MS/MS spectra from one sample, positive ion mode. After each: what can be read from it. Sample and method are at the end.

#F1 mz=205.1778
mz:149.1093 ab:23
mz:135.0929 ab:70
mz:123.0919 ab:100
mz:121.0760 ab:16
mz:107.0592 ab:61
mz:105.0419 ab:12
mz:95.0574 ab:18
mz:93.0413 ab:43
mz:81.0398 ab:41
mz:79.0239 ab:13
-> No confident formula. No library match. Eluted at 298 s.

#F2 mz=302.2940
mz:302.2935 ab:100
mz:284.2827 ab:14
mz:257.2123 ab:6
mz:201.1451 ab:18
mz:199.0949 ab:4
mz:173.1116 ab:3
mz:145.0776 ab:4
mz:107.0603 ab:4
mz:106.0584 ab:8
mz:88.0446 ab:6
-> Mass differences fit H2O to 284.2827. No confident formula. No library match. Eluted at 281 s.

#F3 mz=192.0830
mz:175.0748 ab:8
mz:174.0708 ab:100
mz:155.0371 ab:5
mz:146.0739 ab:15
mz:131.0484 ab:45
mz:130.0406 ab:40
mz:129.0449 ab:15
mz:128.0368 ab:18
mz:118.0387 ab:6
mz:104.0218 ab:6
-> Tentative formulas, best first: C11H11FNO+, score 0.12. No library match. Eluted at 240 s.

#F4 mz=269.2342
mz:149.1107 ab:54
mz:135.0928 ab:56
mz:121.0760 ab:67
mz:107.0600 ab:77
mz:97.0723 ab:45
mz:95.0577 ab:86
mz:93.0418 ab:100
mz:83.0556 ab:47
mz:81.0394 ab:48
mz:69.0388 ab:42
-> No confident formula. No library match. Eluted at 366 s.

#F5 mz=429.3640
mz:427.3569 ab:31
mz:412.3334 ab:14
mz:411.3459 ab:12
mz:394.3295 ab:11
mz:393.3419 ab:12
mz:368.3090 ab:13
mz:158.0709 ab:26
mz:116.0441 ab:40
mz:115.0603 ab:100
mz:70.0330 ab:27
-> Mass differences fit 2 H2O to 393.3419. Small ions: 158.0709 C9H8N3+. No confident formula. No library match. Eluted at 305 s.

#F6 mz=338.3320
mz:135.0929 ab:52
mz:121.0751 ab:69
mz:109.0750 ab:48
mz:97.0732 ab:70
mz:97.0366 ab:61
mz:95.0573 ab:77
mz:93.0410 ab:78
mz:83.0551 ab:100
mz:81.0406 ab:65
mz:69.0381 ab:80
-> No confident formula. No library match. Eluted at 411 s.

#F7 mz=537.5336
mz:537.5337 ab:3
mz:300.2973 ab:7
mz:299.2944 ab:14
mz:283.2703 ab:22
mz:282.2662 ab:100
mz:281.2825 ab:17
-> Tentative formulas, best first: C34H69N2O2+, score 0.10. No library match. Eluted at 524 s.

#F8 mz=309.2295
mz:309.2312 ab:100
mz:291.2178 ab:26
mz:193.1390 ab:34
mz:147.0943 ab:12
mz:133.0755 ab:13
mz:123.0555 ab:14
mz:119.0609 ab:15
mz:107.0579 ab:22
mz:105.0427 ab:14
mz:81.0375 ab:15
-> Mass differences fit H2O to 291.2178. Small ions: 133.0755 C8H9N2+, 123.0555 C6H7N2O+, 119.0609 C7H7N2+. No confident formula. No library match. Eluted at 353 s.

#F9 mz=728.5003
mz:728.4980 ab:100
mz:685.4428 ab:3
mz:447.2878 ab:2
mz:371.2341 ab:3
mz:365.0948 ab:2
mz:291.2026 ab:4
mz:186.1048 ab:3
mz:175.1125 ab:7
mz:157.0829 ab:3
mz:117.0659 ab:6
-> Small ions: 117.0659 C4H9N2O2+. No confident formula. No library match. Eluted at 404 s.

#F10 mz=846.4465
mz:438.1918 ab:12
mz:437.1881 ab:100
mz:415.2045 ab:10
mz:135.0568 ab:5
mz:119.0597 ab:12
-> Ion formula probably C48H64NO12+. Another ion of the same compound would help confirm this. Estimated probability 0.73. Eluted at 274 s.
Peak formulas, by exact mass: 415.2045: C31H27O+; 437.1881: C33H25O+

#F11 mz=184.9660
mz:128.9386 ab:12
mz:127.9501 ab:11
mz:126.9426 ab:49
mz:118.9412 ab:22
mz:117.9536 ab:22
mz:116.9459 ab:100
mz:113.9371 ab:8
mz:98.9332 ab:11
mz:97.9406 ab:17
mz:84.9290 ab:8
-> Likely inorganic or metal-containing ion. Estimated probability 0.80. Eluted at 576 s.

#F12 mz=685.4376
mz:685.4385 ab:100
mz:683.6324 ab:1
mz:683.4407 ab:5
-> Composition C42H63NaO4P+; not identified further. Another ion of the same compound would help confirm this. Eluted at 504 s.

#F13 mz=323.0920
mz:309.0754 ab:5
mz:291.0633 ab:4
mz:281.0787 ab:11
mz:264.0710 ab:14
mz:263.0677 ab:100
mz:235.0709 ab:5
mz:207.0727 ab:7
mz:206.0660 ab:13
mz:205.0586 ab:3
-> Composition C19H15O5+; not identified further. Eluted at 239 s.

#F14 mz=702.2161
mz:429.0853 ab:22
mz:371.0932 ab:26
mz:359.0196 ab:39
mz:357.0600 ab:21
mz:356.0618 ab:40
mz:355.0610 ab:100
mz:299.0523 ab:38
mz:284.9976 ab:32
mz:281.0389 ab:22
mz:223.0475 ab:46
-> Tentative formulas, best first: C32H36N3O15+, score 0.10. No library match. Eluted at 416 s.

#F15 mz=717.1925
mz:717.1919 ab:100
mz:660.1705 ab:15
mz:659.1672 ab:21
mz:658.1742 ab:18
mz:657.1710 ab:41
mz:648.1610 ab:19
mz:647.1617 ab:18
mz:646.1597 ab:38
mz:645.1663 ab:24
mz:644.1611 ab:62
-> Mass differences fit C2H4O2 to 657.1710. No confident formula. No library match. Eluted at 251 s.

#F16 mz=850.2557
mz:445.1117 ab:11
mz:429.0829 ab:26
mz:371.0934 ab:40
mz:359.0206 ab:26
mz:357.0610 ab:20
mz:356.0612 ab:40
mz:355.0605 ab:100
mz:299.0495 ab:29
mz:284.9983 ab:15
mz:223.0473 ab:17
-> Ion formula probably C42H44NO18+. Another ion of the same compound would help confirm this. Estimated probability 0.84. Eluted at 460 s.
Peak formulas, by exact mass: 223.0473: C10H9NO5+•; 357.0610: C18H13O8+; 429.0829: C21H17O10+; 445.1117: C22H21O10+

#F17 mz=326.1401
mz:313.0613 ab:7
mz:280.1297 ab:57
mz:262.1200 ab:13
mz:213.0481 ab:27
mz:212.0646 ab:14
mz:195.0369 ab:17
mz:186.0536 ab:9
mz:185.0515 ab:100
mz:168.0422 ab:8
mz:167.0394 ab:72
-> Ion formula probably C19H20NO4+. Some main peaks are unassigned, so the spectrum may be mixed. Eluted at 278 s.

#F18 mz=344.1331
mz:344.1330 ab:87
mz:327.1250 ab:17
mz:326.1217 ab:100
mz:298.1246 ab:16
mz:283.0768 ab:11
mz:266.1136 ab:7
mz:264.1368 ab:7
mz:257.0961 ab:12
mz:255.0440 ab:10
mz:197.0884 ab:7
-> Mass differences fit H2O to 326.1217. Tentative formulas, best first: C19H22NO3S+, score 0.37. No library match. Eluted at 242 s.

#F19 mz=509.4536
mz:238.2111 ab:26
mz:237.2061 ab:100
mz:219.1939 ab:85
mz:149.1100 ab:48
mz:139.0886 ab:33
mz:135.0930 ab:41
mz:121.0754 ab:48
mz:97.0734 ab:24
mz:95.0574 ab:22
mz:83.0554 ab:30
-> Small ions: 121.0754 C7H9N2+. No confident formula. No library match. Eluted at 355 s.

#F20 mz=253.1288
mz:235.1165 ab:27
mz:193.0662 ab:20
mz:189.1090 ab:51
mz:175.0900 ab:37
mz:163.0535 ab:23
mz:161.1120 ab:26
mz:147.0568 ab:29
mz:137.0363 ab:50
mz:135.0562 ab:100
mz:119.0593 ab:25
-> No confident formula. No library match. Eluted at 239 s.

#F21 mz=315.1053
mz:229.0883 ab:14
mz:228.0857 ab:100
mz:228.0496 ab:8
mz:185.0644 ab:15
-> No confident formula. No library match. Eluted at 236 s.

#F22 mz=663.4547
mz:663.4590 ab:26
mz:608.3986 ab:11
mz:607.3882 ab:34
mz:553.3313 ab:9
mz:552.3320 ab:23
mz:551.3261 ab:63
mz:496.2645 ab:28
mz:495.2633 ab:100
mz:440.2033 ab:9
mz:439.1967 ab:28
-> [M+H]+ of C42H63O4P, probably Tris(2,4-di-tert-butylphenyl)phosphate, CC(C)(C)c1ccc(OP(=O)(Oc2ccc(C(C)(C)C)cc2C(C)(C)C)Oc2ccc(C(C)(C)C)cc2C(C)(C)C)c(C(C)(C)C)c1. Estimated probability 0.72. Eluted at 506 s.
Chance of each structure for C42H63O4P [M+H]+: Tris(2,4-di-tert-butylphenyl)phosphate, CC(C)(C)c1ccc(OP(=O)(Oc2ccc(C(C)(C)C)cc2C(C)(C)C)Oc2ccc(C(C)(C)C)cc2C(C)(C)C)c(C(C)(C)C)c1 (0.72); other (0.28)
Peak formulas, by exact mass: 495.2633: C30H40O4P+; 551.3261: C34H48O4P+; 607.3882: C38H56O4P+ (loss of C4H8); 608.3986: C38H57O4P+•; 663.4590: C42H64O4P+ (precursor)

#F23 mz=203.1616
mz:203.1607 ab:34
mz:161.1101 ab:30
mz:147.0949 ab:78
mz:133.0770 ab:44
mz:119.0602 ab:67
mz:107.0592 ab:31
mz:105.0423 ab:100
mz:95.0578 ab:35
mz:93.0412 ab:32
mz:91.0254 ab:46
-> No confident formula. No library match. Eluted at 229 s.

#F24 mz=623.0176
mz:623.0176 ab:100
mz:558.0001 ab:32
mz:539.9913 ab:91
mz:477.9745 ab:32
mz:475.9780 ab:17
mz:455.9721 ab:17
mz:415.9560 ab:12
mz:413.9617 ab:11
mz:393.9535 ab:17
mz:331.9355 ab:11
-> Likely inorganic or metal-containing ion. Estimated probability 0.80. Eluted at 602 s.

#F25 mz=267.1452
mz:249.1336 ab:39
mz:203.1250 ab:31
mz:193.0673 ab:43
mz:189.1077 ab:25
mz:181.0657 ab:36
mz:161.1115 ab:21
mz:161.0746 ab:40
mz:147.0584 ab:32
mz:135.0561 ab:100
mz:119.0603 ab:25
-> Mass differences fit H2O to 249.1336. Small ions: 119.0603 C7H7N2+. No confident formula. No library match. Eluted at 269 s.

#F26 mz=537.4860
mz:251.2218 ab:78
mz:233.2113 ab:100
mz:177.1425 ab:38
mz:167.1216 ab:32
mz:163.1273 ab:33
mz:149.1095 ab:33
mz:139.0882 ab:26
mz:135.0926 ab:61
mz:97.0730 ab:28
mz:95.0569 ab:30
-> No confident formula. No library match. Eluted at 368 s.

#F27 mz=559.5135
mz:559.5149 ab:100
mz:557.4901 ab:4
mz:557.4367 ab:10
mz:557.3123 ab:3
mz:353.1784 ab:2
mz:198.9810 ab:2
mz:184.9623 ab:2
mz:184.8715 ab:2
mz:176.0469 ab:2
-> Likely inorganic or metal-containing ion. This scan alone may not settle the call. Estimated probability 0.74. Eluted at 518 s.

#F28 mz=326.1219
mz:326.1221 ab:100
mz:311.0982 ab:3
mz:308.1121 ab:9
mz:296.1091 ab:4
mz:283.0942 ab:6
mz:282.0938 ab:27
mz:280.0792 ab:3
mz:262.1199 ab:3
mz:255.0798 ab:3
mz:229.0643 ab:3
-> Likely metal adduct ion. Estimated probability 0.64. Eluted at 230 s.

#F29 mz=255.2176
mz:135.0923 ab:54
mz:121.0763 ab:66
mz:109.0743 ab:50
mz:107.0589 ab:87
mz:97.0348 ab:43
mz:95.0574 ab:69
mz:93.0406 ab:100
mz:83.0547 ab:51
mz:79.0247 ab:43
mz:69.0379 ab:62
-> No confident formula. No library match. Eluted at 354 s.

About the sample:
Sample origin: Amycolatopsis sp. AA4
MS platform: impact HD
Sample: time: 4 days; strain: AA4; medium: ISP2 agar; genome: CP024894; method: C18 reversed phase, positive ESI, Q-TOF (impact HD); extract: 50% methanol in water
Data set: Amycolatopsis sp AA4 - small dataset
